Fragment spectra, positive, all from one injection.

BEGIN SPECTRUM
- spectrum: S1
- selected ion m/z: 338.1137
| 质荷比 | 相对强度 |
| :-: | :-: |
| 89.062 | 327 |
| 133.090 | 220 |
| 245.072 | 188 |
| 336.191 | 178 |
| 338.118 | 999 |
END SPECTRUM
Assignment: Ion formula probably C23H16NO2+. Possibly formed in the source. Observed at 3.5 min.

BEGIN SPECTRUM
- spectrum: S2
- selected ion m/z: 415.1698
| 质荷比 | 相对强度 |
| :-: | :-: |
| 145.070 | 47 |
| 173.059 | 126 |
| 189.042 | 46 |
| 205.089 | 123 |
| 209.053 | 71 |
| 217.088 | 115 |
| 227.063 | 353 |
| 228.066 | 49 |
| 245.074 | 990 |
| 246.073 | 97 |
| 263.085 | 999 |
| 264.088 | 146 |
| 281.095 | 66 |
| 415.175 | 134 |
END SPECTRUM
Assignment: Formula candidates: C22H27N2O4S+ (100% of fragment height). Observed at 3.6 min.

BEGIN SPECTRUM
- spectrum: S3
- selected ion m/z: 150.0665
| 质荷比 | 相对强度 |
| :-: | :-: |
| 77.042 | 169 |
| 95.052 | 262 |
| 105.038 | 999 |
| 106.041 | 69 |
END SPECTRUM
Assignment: Ion C7H8N3O+, likely [M+H]+ of C7H7N3O; structure open. Much of the strong signal is not assigned to this ion. Observed at 3.7 min.

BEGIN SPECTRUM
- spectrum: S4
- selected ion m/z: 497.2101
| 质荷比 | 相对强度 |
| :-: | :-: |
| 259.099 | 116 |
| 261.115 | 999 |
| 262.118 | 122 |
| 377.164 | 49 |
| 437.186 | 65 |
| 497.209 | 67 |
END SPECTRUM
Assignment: Formula candidates: C27H33N2O5S+ (100% of fragment height). Observed at 4.7 min.

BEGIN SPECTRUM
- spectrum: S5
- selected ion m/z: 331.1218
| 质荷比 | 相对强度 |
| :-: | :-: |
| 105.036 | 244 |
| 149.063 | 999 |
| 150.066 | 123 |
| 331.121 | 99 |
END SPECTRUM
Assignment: Ion formula probably C18H19O6+. A better scan would help confirm this. Much of the strong signal is not assigned to this ion. Observed at 4.8 min.

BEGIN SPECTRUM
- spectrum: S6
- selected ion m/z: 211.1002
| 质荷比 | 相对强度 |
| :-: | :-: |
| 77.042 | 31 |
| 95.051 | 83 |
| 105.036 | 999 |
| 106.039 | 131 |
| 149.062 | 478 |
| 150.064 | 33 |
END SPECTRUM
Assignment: Formula candidates: C8H19O4S+ (80% of fragment height). Observed at 4.8 min.

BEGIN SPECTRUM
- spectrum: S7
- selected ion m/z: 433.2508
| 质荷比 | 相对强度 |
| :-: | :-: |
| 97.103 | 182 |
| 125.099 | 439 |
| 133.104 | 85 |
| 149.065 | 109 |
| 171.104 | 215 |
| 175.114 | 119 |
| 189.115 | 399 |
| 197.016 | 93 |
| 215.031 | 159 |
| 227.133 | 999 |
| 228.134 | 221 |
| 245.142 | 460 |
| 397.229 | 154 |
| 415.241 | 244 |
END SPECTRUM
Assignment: Losses from the precursor: H2O to 415.241, 2 H2O to 397.229. By mass alone: 97.103 C7H13+. Observed at 4.9 min.

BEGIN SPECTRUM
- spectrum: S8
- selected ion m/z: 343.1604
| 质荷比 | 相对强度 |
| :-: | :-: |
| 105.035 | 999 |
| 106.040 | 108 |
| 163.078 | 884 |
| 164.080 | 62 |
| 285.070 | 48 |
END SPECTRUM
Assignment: Ion formula probably C20H24ClN2O+. A better scan would help confirm this. Observed at 4.9 min.
Peaks: 105.035 C7H5O+

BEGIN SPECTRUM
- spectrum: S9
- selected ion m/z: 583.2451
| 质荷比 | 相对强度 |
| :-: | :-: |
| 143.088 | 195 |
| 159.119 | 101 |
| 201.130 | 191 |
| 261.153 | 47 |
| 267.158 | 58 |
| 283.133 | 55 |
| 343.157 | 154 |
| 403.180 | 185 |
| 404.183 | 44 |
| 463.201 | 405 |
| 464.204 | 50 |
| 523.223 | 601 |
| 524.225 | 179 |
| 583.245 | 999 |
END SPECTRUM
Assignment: Losses from the precursor: C2H4O2 to 523.223, C6H12O6 to 403.180. Formula candidates: C26H39N4O9S+ (100% of fragment height). Observed at 5.0 min.

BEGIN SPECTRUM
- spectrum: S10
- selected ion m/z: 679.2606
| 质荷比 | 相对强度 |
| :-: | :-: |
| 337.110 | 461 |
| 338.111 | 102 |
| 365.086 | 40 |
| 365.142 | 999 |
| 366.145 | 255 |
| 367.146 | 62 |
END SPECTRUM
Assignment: Formula candidates: C33H43O15+ (100% of fragment height). Observed at 5.1 min.

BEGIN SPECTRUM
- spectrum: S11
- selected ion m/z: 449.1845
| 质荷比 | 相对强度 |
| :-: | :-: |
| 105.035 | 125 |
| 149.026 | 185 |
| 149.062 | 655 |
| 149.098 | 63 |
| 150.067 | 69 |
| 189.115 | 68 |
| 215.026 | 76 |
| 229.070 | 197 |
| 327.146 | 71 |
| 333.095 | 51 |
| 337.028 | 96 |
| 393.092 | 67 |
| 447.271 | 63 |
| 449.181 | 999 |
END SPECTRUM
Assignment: Ion formula probably C21H30NaO9+. A better scan would help confirm this. Observed at 5.2 min.

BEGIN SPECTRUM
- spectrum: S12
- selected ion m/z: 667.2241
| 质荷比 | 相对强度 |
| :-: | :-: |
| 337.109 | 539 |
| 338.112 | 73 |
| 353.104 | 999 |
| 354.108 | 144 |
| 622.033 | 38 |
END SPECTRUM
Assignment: Formula candidates: C31H39O16+ (87% of fragment height). If right, neutral C31H38O16, [M+H]+. Observed at 5.2 min.

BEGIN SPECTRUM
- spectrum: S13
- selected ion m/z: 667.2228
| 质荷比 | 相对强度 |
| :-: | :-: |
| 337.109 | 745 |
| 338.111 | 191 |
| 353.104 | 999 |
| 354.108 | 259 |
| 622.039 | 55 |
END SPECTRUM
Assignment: Formula candidates: C31H39O16+ (84% of fragment height); C29H40NaO16+ (84% of fragment height). If right, neutral C31H38O16, [M+H]+. Under C31H39O16+: main product ions: 353.104 C20H17O6+, 337.109 C20H17O5+. Observed at 5.2 min.

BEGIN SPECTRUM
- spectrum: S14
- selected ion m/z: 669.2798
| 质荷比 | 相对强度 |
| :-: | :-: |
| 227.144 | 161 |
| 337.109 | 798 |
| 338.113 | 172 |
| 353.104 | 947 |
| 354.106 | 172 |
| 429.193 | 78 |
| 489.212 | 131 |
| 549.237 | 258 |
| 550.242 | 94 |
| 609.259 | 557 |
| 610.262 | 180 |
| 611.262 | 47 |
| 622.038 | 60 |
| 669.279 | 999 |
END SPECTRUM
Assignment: Ion formula probably C30H46NaO15+. Observed at 5.3 min.
Peaks: 227.144 C16H19O+; 489.212 C24H34NaO9+ loss of C6H12O6; 669.279 C30H46NaO15+ precursor

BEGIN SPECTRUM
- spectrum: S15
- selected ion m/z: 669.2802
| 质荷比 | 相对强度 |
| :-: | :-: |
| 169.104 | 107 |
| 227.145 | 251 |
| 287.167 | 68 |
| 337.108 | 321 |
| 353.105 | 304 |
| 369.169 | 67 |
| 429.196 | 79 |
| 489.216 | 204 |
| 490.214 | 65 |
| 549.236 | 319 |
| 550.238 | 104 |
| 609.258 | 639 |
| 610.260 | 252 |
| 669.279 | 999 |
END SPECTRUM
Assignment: Ion formula probably C30H46NaO15+. A better scan would help confirm this. Observed at 5.3 min.
Peaks: 227.145 C16H19O+; 287.167 C18H23O3+; 369.169 C20H26NaO5+; 429.196 C17H33O12+; 669.279 C30H46NaO15+ precursor

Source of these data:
Sample origin: Homo sapiens
Mass spectrometer: maXis
Preparation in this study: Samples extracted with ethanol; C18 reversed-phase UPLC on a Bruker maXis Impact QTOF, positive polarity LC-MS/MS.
Material: skin swab
Method: C18 RP-UPLC maXis Impact positive mode
Clinical group: healthy late preterm infant
MassIVE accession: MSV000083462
